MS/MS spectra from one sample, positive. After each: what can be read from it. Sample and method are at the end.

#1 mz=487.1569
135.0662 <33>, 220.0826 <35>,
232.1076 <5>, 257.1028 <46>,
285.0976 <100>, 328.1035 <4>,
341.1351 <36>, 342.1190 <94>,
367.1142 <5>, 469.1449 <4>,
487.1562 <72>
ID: Fragments with one fitting formula: 135.0662 C6H7N4+. Formula candidates: C21H23N6O8+ 0.49. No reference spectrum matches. Eluted at 2.7 min.

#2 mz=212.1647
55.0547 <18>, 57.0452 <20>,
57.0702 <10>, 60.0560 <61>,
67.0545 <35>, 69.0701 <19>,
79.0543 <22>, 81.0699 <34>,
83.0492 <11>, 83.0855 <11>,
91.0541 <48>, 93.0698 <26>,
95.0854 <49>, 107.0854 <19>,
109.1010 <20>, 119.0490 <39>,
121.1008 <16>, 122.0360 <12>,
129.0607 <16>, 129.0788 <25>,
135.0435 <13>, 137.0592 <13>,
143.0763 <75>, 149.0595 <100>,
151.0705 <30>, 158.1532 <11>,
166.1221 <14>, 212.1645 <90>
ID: Composition C12H22NO2+; not identified further. A better scan would help confirm this. (p = 0.92). Eluted at 2.7 min.
Peak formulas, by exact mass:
55.0547 C4H7+ loss of C8H15NO2
57.0702 C4H9+ loss of C8H13NO2
67.0545 C5H7+ loss of C7H15NO2
69.0701 C5H9+ loss of C7H13NO2
79.0543 C6H7+ loss of C6H15NO2
81.0699 C6H9+ loss of C6H13NO2
83.0492 C5H7O+ loss of C7H15NO
83.0855 C6H11+ loss of C6H11NO2
91.0541 C7H7+ loss of C5H15NO2
93.0698 C7H9+ loss of C5H13NO2
95.0854 C7H11+ loss of C5H11NO2
107.0854 C8H11+ loss of C4H11NO2
109.1010 C8H13+ loss of C4H9NO2
121.1008 C9H13+ loss of C3H9NO2
158.1532 C9H20NO+ loss of C3H2O
166.1221 C10H16NO+ loss of C2H6O
212.1645 precursor

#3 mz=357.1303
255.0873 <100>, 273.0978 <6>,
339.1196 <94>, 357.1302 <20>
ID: Neutral losses: H2O to 339.1196. No confident formula. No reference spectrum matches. Eluted at 2.7 min.

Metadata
Source given for the study: environmental samples
Instrument: Q Exactive
Method: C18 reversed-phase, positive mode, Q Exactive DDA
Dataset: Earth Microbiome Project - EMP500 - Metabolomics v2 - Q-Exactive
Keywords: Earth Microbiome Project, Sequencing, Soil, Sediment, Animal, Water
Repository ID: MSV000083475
